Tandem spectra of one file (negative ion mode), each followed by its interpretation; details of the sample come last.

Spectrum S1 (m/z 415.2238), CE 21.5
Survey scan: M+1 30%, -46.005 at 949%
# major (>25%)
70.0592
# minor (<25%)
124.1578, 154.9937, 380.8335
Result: Ion formula probably C23H31N2O5-. This ion alone may not settle the call. Much of the strong signal is not assigned to this ion. Retention time: 14.1 min.

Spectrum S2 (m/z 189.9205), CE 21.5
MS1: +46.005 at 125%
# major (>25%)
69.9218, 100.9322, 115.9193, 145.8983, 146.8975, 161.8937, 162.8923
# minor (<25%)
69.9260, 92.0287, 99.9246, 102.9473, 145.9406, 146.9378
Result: Reads as inorganic or metal-containing ion. Retention time: 14.1 min.

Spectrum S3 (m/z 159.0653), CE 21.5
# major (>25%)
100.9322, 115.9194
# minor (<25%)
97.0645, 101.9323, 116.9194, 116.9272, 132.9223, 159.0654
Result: Reads as inorganic or metal-containing ion. The spectrum may be mixed. Retention time: 14.1 min.

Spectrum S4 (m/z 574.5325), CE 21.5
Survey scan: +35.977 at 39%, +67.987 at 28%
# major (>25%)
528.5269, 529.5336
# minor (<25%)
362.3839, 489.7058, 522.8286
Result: Reads as inorganic or metal-containing ion. Retention time: 14.1 min.

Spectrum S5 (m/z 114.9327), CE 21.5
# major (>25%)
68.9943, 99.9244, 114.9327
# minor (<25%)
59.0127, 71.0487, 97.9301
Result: Reads as inorganic or metal-containing ion. This scan alone may not settle the call. The spectrum may be mixed. Retention time: 14.1 min.

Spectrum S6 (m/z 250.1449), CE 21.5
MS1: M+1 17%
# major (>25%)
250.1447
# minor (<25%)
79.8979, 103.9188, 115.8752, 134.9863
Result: Reads as inorganic or metal-containing ion. This scan alone may not settle the call. Retention time: 14.1 min.

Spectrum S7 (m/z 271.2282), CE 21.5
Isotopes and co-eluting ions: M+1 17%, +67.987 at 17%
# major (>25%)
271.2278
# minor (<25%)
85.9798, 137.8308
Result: Ion formula probably C16H31O3-. This scan alone may not settle the call. Retention time: 14.1 min.

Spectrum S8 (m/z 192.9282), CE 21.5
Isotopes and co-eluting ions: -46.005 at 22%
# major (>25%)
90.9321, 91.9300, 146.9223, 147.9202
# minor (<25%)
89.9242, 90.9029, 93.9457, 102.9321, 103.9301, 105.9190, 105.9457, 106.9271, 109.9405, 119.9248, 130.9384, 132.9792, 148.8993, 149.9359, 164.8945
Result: Reads as inorganic or metal-containing ion. Retention time: 14.1 min.

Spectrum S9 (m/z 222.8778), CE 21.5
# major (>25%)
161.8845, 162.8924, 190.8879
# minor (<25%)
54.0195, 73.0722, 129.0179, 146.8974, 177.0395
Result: Reads as inorganic or metal-containing ion. Retention time: 14.1 min.

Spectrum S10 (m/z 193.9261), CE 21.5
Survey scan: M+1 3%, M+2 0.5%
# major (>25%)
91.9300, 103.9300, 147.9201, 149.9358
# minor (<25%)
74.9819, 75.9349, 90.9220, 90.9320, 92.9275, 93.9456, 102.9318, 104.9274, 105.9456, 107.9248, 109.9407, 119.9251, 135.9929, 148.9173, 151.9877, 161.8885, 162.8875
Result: Reads as inorganic or metal-containing ion. Retention time: 14.1 min.

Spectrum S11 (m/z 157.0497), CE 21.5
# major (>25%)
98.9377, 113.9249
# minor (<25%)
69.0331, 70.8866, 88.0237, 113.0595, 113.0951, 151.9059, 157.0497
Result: Reads as inorganic or metal-containing ion. The spectrum may be mixed. Retention time: 14.1 min.

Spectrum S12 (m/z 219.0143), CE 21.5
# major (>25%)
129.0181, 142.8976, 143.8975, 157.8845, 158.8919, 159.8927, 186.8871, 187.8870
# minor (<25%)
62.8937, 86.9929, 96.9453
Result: Reads as inorganic or metal-containing ion. Retention time: 14.1 min.

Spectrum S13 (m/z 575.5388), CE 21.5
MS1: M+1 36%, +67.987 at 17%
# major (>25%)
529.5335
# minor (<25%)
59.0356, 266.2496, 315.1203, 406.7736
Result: Reads as inorganic or metal-containing ion. Retention time: 14.0 min.

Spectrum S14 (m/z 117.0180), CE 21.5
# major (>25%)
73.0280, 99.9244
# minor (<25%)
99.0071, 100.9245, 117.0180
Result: Reads as inorganic or metal-containing ion. The spectrum may be mixed. Retention time: 14.0 min.

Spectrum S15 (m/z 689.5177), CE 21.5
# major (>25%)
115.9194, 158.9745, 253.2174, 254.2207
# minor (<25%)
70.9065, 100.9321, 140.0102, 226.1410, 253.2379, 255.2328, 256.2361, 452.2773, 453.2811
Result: Reads as inorganic or metal-containing ion. This scan alone may not settle the call. The spectrum may be mixed. Retention time: 14.1 min.

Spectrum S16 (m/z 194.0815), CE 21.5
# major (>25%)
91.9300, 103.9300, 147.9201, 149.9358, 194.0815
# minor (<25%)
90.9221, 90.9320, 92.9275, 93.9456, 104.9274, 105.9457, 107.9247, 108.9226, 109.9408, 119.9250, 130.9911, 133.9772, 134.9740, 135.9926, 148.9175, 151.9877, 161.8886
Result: Reads as inorganic or metal-containing ion. The spectrum may be mixed. Retention time: 14.1 min.

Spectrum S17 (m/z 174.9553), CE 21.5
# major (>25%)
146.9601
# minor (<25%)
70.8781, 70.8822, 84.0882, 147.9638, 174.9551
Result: Reads as inorganic or metal-containing ion. Retention time: 14.1 min.

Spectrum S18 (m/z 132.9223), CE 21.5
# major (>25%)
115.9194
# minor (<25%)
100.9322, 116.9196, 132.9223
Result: Reads as inorganic or metal-containing ion. This scan alone may not settle the call. Retention time: 14.0 min.

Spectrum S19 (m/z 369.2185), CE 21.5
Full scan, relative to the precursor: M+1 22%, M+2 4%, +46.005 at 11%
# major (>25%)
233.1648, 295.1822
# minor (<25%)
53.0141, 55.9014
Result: Ion formula probably C22H29N2O3-. This scan alone may not settle the call. Retention time: 14.1 min.
Assigned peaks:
- m/z 295.1822 C19H23N2O- loss of C3H6O2
- m/z 53.0141 C2HN2-

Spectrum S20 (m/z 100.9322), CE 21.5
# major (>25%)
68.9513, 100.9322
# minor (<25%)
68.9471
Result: Reads as inorganic or metal-containing ion. Retention time: 14.1 min.

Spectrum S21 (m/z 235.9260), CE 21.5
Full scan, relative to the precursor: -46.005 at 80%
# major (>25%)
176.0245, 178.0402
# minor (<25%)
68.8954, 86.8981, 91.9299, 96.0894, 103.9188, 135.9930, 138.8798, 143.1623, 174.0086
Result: Reads as inorganic or metal-containing ion. This scan alone may not settle the call. Retention time: 14.1 min.

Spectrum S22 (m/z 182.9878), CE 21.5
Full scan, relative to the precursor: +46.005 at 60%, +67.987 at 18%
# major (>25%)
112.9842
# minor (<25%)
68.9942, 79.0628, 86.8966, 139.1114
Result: Reads as inorganic or metal-containing ion. This scan alone may not settle the call. Retention time: 14.1 min.

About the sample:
Organism or sample type: Solanum lycopersicum
Mass spectrometer: Thermo Q Exactive Plus Orbitrap
Method: C30 reversed phase, negative mode
Material: roots
Strain: Moneymaker
Extract: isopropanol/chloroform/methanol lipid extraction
Treatment: hypoxia (48 h waterlogging)
Sample: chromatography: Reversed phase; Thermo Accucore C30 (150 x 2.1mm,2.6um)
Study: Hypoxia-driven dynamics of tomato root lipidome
